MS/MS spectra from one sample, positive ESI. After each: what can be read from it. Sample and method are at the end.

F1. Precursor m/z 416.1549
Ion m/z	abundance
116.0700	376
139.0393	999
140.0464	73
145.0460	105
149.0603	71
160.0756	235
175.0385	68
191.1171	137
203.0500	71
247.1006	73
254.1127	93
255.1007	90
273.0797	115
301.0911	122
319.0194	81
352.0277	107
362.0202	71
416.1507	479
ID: Ion C18H26NO10+, likely [M+H]+ of C18H25NO10; structure open. A better scan would help confirm this. Elutes at 0.8 min.
Assigned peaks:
  301.0911 C13H17O8+ loss of C5H9NO2
  273.0797 C8H17O10+ loss of C10H9N
  255.1007 C16H15O3+ loss of C2H11NO7
  175.0385 C10H7O3+
  160.0756 C10H10NO+
  149.0603 C9H9O2+
  139.0393 C7H7O3+
  116.0700 C5H10NO2+

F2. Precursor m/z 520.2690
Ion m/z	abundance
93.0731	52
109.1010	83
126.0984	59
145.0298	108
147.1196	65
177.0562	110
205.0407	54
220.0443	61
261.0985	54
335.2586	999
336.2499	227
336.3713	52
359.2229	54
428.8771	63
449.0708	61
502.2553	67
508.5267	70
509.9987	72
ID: Tentative formulas, best first: C24H43NO9P+ 0.52. If right, neutral C24H42NO9P, [M+H]+. If C24H43NO9P+: assigned ions: 502.2553 C24H41NO8P+, 335.2586 C21H35O3+, 177.0562 C10H9O3+, 145.0298 C9H5O2+, 109.1010 C8H13+. Elutes at 6.2 min.

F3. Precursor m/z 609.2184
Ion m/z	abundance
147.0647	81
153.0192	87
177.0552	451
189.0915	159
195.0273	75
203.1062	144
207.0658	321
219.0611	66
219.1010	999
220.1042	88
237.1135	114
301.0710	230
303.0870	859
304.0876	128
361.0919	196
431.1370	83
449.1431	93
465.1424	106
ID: Ion C29H37O14+, likely [M+H]+ of C29H36O14; structure open. A better scan would help confirm this. Elutes at 3.0 min.
Assigned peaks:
  465.1424 C22H25O11+ loss of C7H12O3
  449.1431 C22H25O10+ loss of C7H12O4
  361.0919 C18H17O8+
  303.0870 C16H15O6+
  301.0710 C16H13O6+
  237.1135 C13H17O4+
  219.1010 C13H15O3+
  207.0658 C11H11O4+
  203.1062 C13H15O2+
  189.0915 C12H13O2+
  177.0552 C10H9O3+
  153.0192 C7H5O4+
  147.0647 C6H11O4+

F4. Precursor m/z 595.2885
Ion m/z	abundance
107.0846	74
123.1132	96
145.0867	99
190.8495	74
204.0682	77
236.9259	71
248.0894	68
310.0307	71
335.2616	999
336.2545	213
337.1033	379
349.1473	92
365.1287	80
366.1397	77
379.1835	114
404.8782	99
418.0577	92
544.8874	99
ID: A weak lead: LPI 18:3, C27H47O12P, [M+H]+. Elutes at 6.1 min.
Assigned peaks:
  349.1473 C15H25O9+
  337.1033 C13H22O8P+
  335.2616 C21H35O3+
  145.0867 C7H13O3+
  107.0846 C8H11+

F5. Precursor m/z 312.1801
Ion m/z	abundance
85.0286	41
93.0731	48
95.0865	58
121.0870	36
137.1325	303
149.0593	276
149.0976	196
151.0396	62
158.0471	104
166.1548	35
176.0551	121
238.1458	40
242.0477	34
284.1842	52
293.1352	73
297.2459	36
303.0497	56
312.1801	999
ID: Ion formula probably C16H26NO5+. Elutes at 2.9 min.
Assigned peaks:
  312.1801 C16H26NO5+ (precursor)
  284.1842 C15H26NO4+ loss of CO
  238.1458 C13H20NO3+ loss of C3H6O2
  176.0551 C6H10NO5+ loss of C10H16
  151.0396 C8H7O3+ loss of C8H19NO2
  149.0976 C10H13O+ loss of C6H13NO4
  149.0593 C9H9O2+ loss of C7H17NO3
  137.1325 C10H17+ loss of C6H9NO5
  121.0870 C5H13O3+ loss of C11H13NO2
  95.0865 C7H11+
  85.0286 C4H5O2+

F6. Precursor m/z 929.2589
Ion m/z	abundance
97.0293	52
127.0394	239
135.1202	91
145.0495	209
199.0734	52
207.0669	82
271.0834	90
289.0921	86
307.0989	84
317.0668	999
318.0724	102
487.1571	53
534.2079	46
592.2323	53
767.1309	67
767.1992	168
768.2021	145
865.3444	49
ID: Ion formula probably C40H49O25+. Elutes at 2.8 min.
Assigned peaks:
  767.1992 C34H39O20+ loss of C6H10O5
  767.1309 C32H31O22+ loss of C8H18O3
  317.0668 C16H13O7+
  307.0989 C19H15O4+
  289.0921 C12H17O8+
  271.0834 C12H15O7+
  207.0669 C11H11O4+
  145.0495 C6H9O4+
  127.0394 C6H7O3+
  97.0293 C5H5O2+

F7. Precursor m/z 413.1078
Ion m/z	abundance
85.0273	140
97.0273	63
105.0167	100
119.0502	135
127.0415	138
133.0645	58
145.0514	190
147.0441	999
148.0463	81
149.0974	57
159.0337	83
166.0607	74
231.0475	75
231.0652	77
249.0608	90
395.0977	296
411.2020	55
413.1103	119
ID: Ion C18H21O11+, likely [M+H]+ of C18H20O11; structure open. Elutes at 2.2 min.
Assigned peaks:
  413.1103 C18H21O11+ (precursor)
  395.0977 C18H19O10+ loss of H2O
  249.0608 C9H13O8+ loss of C9H8O3
  231.0652 C13H11O4+ loss of C5H10O7
  149.0974 C10H13O+
  147.0441 C9H7O2+
  133.0645 C9H9O+
  119.0502 C8H7O+
  97.0273 C5H5O2+
  85.0273 C4H5O2+

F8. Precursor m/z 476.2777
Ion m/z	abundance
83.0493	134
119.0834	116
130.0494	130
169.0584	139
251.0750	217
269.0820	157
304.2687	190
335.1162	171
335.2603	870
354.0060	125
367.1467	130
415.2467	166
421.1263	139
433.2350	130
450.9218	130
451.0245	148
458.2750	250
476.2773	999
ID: Ion formula probably C23H43NO7P+. Elutes at 6.5 min.

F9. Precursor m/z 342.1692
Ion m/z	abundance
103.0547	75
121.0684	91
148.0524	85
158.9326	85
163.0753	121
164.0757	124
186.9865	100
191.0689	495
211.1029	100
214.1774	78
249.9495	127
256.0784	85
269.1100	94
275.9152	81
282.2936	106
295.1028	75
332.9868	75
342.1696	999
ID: Composition C20H24NO4+; not identified further. Elutes at 4.2 min.

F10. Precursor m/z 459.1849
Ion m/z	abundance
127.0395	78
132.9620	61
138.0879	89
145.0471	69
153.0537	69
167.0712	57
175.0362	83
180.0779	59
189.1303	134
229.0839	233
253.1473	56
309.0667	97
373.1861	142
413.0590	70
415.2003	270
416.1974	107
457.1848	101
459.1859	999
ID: Losses from the precursor: C3H2O3 to 373.1861. Elutes at 2.4 min.

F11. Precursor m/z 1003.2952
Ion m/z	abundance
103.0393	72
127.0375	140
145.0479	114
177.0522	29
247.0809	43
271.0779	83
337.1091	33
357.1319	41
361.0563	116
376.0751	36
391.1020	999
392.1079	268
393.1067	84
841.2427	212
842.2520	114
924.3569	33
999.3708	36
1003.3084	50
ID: Losses from the precursor: C6H10O5 to 841.2427. By mass alone: 103.0393 C4H7O3+. Elutes at 3.6 min.

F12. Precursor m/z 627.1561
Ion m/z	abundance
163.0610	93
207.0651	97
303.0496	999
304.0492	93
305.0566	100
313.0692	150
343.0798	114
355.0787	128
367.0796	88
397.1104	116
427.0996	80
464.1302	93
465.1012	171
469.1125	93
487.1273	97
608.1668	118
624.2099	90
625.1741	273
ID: Tentatively q-Gal-glu, O=c1c(OC2OC(CO)C(O)C(O)C2O)c(-c2ccc(O)c(O)c2)oc2cc(OC3OC(CO)C(O)C(O)C3O)cc(O)c12 or a related isomer (C27H30O17, [M+H]+). Elutes at 2.3 min.
Assigned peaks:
  469.1125 C24H21O10+ loss of C3H10O7
  465.1012 C21H21O12+ loss of C6H10O5
  427.0996 C22H19O9+
  367.0796 C20H15O7+
  355.0787 C19H15O7+
  343.0798 C18H15O7+
  313.0692 C17H13O6+
  303.0496 C15H11O7+
  207.0651 C11H11O4+
  163.0610 C6H11O5+
Possible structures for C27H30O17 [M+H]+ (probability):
  Quercetin 3-O-sophoroside, O=c1c(OC2OC(CO)C(O)C(O)C2OC2OC(CO)C(O)C(O)C2O)c(-c2ccc(O)c(O)c2)oc2cc(O)cc(O)c12 (6%)
  q-Gal-glu, O=c1c(OC2OC(CO)C(O)C(O)C2O)c(-c2ccc(O)c(O)c2)oc2cc(OC3OC(CO)C(O)C(O)C3O)cc(O)c12 (3%)
  Quercetin 3-gentiobioside, O=c1c(OC2OC(COC3OC(CO)C(O)C(O)C3O)C(O)C(O)C2O)c(-c2ccc(O)c(O)c2)oc2cc(O)cc(O)c12 (3%)
  none of these (88%)

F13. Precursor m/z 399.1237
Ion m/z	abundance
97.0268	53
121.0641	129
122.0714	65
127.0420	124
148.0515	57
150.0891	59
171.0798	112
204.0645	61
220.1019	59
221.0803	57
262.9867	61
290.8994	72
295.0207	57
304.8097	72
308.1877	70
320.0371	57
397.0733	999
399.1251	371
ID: Ion formula probably C16H24NaO10+. This ion alone may not settle the call. Much of the strong signal is not assigned to this ion. Elutes at 0.9 min.

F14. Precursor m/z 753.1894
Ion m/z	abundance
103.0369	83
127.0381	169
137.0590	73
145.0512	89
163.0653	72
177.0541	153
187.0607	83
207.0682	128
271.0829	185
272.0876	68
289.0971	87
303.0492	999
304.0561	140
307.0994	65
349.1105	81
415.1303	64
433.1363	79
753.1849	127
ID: Ion formula probably C33H37O20+. Elutes at 3.0 min.
Assigned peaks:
  753.1849 C33H37O20+ (precursor)
  433.1363 C18H25O12+
  307.0994 C19H15O4+
  303.0492 C15H11O7+
  271.0829 C12H15O7+
  187.0607 C8H11O5+
  177.0541 C10H9O3+
  145.0512 C6H9O4+
  137.0590 C8H9O2+
  127.0381 C6H7O3+

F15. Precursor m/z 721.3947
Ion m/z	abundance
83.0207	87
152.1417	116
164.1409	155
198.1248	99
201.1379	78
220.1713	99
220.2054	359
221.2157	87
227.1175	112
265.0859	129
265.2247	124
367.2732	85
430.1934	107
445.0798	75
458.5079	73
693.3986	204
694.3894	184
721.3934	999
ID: Losses from the precursor: HCN to 694.3894, CO to 693.3986. Elutes at 5.8 min.

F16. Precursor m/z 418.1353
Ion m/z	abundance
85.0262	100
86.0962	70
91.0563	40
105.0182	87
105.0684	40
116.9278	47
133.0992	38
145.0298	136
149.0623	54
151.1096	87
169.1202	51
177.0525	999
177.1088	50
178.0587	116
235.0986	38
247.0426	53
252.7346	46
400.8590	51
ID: Ion formula probably C17H24NO11+. This ion alone may not settle the call. Much of the strong signal is not assigned to this ion. Elutes at 1.9 min.

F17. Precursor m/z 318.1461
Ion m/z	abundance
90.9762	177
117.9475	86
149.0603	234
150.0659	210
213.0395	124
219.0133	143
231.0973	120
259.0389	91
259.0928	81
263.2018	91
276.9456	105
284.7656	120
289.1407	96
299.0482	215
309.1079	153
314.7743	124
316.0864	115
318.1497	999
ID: Ion formula probably C19H21NNaO2+. This ion alone may not settle the call. Elutes at 5.7 min.

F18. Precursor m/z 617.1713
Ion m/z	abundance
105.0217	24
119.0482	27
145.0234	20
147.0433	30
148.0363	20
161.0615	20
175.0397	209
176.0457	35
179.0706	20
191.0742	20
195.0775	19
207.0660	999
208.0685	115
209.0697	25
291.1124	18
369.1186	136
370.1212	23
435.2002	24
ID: Ion formula probably C26H33O17+. Elutes at 3.5 min.
Assigned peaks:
  369.1186 C17H21O9+
  207.0660 C11H11O4+
  175.0397 C10H7O3+
Possible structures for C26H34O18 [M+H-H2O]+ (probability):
  COc1cc(C=CC(=O)OC2C(O)C(CO)OC2(CO)OC2OC(COC(=O)CC(=O)O)C(O)C(O)C2O)cc(OC)c1O (in silico) (19%)
  none of these (81%)

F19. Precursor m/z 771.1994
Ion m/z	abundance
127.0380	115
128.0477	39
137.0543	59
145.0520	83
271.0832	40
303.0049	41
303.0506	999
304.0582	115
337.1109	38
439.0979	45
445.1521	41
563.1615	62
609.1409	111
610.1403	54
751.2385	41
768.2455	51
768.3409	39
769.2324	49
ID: Ion C33H39O21+, likely [M+H]+ of C33H38O21; structure open. Elutes at 2.5 min.
Assigned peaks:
  609.1409 C27H29O16+ loss of C6H10O5
  563.1615 C23H31O16+
  303.0506 C15H11O7+
  271.0832 C12H15O7+
  127.0380 C6H7O3+
Possible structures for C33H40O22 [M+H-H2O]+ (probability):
  Quercetin 3-sophorotrioside, O=c1c(OC2OC(CO)C(O)C(O)C2OC2OC(CO)C(O)C(O)C2OC2OC(CO)C(O)C(O)C2O)c(-c2ccc(O)c(O)c2)oc2cc(O)cc(O)c12 (10%)
  none of these (90%)

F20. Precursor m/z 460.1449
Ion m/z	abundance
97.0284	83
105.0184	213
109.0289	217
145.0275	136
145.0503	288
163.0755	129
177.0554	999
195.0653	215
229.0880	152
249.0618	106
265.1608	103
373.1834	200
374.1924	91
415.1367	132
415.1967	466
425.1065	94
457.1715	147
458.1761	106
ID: Ion C19H26NO12+, likely [M+NH4]+ of C19H22O12; structure open. Elutes at 2.4 min.
Assigned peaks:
  425.1065 C19H21O11+ loss of H2O + NH3
  249.0618 C9H13O8+
  229.0880 C14H13O3+
  195.0653 C10H11O4+
  177.0554 C10H9O3+
  163.0755 C10H11O2+
  145.0503 C6H9O4+
  145.0275 C9H5O2+
  109.0289 C6H5O2+
  105.0184 C3H5O4+
  97.0284 C5H5O2+

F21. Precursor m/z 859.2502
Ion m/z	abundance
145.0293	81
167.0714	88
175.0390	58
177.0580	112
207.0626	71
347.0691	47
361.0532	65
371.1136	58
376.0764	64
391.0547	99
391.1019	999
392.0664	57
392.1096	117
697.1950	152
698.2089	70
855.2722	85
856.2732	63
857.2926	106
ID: Ion formula probably C37H47O23+. Elutes at 3.3 min.
Assigned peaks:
  697.1950 C31H37O18+ loss of C6H10O5
  391.1019 C19H19O9+
  371.1136 C20H19O7+
  175.0390 C10H7O3+
  167.0714 C9H11O3+
  145.0293 C9H5O2+
Possible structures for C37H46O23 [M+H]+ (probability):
  COc1cc(-c2oc3c(OC)c(O)c(OC)c(OC)c3c(=O)c2OC2OC(COC(=O)CC(C)(O)CC(=O)OC3OC(CO)C(O)C(O)C3O)C(O)C(O)C2O)ccc1O (14%)
  none of these (86%)

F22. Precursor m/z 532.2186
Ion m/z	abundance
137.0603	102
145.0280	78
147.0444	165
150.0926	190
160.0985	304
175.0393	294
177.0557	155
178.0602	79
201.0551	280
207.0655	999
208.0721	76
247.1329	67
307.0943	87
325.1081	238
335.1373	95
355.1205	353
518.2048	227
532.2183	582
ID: Tentative formulas, best first: C27H34NO10+ 0.38. By mass alone: 150.0926 C9H12NO+. Elutes at 2.3 min.

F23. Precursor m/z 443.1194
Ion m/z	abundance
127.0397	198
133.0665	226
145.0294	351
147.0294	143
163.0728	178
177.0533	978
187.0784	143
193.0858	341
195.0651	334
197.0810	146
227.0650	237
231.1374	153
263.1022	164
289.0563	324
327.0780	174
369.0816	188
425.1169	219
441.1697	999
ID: Ion formula probably C19H23O12+. This ion alone may not settle the call. Elutes at 2.4 min.
Assigned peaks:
  369.0816 C16H17O10+ loss of C3H6O2
  289.0563 C11H13O9+ loss of C8H10O3
  231.1374 C15H19O2+
  197.0810 C10H13O4+
  195.0651 C10H11O4+
  193.0858 C11H13O3+
  177.0533 C10H9O3+
  147.0294 C5H7O5+
  145.0294 C9H5O2+
  133.0665 C9H9O+
  127.0397 C6H7O3+

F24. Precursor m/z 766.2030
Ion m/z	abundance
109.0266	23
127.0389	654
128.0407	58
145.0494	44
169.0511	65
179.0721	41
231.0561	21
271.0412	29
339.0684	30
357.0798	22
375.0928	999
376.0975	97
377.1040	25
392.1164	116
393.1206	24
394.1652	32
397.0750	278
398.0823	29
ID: Ion formula probably C30H40NO22+. This ion alone may not settle the call. Elutes at 1.0 min.
Assigned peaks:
  397.0750 C17H17O11+
  375.0928 C15H19O11+
  179.0721 C10H11O3+
  169.0511 C8H9O4+
  145.0494 C6H9O4+
  127.0389 C6H7O3+

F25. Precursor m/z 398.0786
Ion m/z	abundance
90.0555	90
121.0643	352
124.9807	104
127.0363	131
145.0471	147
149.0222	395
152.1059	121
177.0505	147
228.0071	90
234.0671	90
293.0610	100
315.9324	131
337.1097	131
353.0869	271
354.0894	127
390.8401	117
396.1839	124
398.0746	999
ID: Tentative formulas, best first: C16H17FN3O6S+ 0.10. By mass alone: 90.0555 C3H8NO2+. Elutes at 0.9 min.

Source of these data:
Organism or sample type: Citrus sinensis
Instrument: maXis 4G
Study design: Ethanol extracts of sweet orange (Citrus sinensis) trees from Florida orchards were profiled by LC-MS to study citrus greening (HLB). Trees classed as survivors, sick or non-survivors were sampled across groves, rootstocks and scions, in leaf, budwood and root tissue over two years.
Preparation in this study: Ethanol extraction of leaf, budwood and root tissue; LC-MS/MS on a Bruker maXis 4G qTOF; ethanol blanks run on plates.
Sample metadata: disease rating: 2.5; setting: orchard grove; extract: ethanol; strain: Valencia scion; genotype: rootstock Swingle; material: Budwood
Title: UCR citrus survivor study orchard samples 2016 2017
